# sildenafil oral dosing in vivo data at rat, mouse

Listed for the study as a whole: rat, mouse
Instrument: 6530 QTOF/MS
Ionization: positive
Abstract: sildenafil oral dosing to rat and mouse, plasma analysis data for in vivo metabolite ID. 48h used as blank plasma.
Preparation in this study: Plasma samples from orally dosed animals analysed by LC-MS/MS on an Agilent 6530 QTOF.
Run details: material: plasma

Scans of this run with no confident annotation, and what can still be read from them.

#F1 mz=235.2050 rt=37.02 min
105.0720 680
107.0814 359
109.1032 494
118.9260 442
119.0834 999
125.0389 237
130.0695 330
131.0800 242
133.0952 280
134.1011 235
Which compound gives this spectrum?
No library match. No formula scored well.

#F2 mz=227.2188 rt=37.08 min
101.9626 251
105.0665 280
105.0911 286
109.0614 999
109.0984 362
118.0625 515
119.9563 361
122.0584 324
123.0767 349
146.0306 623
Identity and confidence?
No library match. No formula scored well.

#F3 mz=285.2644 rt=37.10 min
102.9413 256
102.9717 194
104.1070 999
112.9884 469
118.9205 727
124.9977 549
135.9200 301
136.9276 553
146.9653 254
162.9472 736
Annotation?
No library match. No formula scored well. By mass alone: 104.1070 C5H14NO+.

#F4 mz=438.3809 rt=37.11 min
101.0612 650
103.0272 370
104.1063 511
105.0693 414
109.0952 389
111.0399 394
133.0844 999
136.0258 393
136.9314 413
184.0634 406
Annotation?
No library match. No formula scored well. By mass alone: 105.0693 C8H9+, 104.1063 C5H14NO+.

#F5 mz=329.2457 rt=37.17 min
105.0703 999 C8H9+
107.0849 589 C8H11+
117.0689 864 C9H9+
119.0856 724 C9H11+
121.1005 448 C9H13+
129.0703 281 C10H9+
131.0848 955 C10H11+
133.1009 482 C10H13+
145.1011 688 C11H13+
159.1189 314
Annotation?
Best ion formula, uncertain: C22H33O2+. Confidence 0.72.

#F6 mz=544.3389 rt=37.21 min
104.1071 999 C5H14NO+
105.1100 57
124.9996 170 C2H6O4P+
146.9820 227
184.0726 788 C5H15NO4P+
184.1654 33
185.0750 54
339.2871 84 C21H39O3+
485.2628 98 C25H42O7P+ (loss of C3H9N)
486.2617 40 C24H41NO7P+ (loss of C4H10)
Identity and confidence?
A weak lead: LPC 20:4, C28H50NO7P, [M+H]+. Confidence 0.52.

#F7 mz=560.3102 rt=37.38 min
104.1060 999 C5H14NO+
105.1064 88
119.0842 43
125.1301 27
129.0644 32
137.1313 37
184.0703 109
191.1344 27
281.2928 146
282.2816 140
Annotation?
Best ion formula, uncertain: C26H52KNO7P+. Class: Glycerophospholipids. Confidence 0.55.

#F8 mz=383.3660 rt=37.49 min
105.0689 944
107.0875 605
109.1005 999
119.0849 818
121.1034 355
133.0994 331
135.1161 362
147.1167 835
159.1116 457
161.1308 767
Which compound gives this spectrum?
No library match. Formula candidates: C28H47+, score 0.39. By mass alone: 147.1167 C11H15+, 135.1161 C10H15+, 119.0849 C9H11+, 109.1005 C8H13+, 105.0689 C8H9+.

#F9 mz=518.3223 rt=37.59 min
104.1067 882 C5H14NO+
105.1108 16
109.0997 11
121.1021 13
124.9992 195 C2H6O4P+
146.9802 51
166.0628 52 C5H13NO3P+
184.0730 999 C5H15NO4P+
313.2729 31
459.2465 22
Best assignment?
C26H49NO7P+; most likely C26H48NO7P as [M+H]+. No structure assigned. Class: Glycerophospholipids. Confidence 0.88.

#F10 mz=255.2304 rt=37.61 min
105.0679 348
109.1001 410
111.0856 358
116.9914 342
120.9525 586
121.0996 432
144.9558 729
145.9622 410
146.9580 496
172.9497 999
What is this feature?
Best ion formula, uncertain: C16H31O2+. This scan alone may not settle the call. Some main peaks are unassigned, so the spectrum may be mixed.

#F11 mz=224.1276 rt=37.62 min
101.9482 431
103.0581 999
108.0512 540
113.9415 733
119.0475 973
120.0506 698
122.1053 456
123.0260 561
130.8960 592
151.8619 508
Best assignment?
Best ion formula, uncertain: C12H18NO3+. Some main peaks are unassigned, so the spectrum may be mixed.

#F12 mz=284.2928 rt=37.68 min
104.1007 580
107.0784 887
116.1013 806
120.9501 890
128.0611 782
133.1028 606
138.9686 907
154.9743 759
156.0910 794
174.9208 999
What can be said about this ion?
Best ion formula, uncertain: C18H38NO+. This scan alone may not settle the call. Some main peaks are unassigned, so the spectrum may be mixed.

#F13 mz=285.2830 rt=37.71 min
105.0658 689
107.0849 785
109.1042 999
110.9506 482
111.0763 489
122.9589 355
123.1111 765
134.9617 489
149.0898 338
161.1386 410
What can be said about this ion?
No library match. No formula scored well.

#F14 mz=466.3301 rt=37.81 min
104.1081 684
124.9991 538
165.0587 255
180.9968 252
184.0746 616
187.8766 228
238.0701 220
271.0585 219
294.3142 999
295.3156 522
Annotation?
Best ion formula, uncertain: C23H49NO6P+. This scan alone may not settle the call.

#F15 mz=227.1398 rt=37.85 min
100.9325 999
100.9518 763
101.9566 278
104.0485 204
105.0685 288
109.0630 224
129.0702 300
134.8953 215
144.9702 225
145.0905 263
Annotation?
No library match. No formula scored well.

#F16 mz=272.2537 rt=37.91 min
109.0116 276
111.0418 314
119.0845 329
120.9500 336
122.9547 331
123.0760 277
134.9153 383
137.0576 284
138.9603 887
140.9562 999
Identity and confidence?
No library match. No formula scored well.

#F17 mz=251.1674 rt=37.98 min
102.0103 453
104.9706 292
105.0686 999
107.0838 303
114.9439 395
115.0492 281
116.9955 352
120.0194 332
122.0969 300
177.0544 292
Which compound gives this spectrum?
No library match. No formula scored well.

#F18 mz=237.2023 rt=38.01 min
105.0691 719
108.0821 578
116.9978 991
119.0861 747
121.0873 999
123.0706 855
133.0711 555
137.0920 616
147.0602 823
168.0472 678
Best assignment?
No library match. No formula scored well.

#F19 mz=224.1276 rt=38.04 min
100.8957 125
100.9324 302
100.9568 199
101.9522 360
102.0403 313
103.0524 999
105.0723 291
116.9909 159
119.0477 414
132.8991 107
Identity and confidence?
Best ion formula, uncertain: C12H18NO3+. Some main peaks are unassigned, so the spectrum may be mixed.

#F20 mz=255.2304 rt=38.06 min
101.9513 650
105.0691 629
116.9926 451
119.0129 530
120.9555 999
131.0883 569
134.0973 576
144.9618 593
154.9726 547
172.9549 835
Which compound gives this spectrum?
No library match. No formula scored well.

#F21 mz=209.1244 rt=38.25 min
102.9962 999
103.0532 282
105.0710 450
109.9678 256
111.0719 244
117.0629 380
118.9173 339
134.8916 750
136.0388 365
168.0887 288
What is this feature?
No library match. No formula scored well.

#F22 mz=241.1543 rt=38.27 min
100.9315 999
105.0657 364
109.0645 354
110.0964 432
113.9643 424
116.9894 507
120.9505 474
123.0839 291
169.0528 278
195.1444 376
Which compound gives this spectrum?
Best ion formula, uncertain: C12H21N2O3+. Some main peaks are unassigned, so the spectrum may be mixed.

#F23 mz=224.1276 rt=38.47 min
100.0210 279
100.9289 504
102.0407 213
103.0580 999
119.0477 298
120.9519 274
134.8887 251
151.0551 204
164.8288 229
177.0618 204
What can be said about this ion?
Best ion formula, uncertain: C12H18NO3+. Some main peaks are unassigned, so the spectrum may be mixed.

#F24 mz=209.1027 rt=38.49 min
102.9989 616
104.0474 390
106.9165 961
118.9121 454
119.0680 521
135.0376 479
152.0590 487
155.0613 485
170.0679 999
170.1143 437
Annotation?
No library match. No formula scored well.

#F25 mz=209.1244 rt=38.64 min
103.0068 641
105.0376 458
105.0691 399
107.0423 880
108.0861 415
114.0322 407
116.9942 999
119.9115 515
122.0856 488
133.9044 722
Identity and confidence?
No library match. No formula scored well.

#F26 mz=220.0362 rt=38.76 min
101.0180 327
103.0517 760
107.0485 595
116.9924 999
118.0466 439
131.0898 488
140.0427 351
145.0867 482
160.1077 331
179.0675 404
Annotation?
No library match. No formula scored well.

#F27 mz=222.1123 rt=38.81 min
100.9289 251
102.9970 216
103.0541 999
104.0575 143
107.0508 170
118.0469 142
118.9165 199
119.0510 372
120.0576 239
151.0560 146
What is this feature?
Best ion formula, uncertain: C12H16NO3+. Some main peaks are unassigned, so the spectrum may be mixed.

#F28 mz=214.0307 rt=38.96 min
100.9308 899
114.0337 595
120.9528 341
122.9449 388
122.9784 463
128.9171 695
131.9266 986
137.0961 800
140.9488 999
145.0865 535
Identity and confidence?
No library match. No formula scored well.

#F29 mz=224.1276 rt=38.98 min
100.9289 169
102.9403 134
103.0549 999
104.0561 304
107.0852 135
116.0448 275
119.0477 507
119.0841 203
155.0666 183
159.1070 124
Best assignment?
Best ion formula, uncertain: C12H18NO3+.

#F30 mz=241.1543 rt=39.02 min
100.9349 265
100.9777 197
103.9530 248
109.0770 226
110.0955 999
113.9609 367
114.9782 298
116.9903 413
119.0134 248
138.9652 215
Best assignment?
Best ion formula, uncertain: C12H21N2O3+. Some main peaks are unassigned, so the spectrum may be mixed.

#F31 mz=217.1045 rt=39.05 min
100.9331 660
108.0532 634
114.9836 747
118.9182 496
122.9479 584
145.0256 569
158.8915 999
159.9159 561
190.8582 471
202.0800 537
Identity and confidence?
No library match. No formula scored well.

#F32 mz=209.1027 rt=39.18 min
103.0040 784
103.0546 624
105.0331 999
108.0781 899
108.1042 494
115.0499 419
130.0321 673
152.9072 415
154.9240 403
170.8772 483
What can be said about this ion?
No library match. No formula scored well. By mass alone: 115.0499 C4H7N2O2+.

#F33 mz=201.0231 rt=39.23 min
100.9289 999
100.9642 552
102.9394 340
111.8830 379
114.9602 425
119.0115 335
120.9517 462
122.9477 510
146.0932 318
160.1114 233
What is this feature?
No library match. No formula scored well.

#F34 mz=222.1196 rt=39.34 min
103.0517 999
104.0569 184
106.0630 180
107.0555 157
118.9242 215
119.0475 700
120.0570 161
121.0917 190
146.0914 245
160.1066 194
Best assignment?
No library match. No formula scored well. By mass alone: 146.0914 C5H12N3O2+.
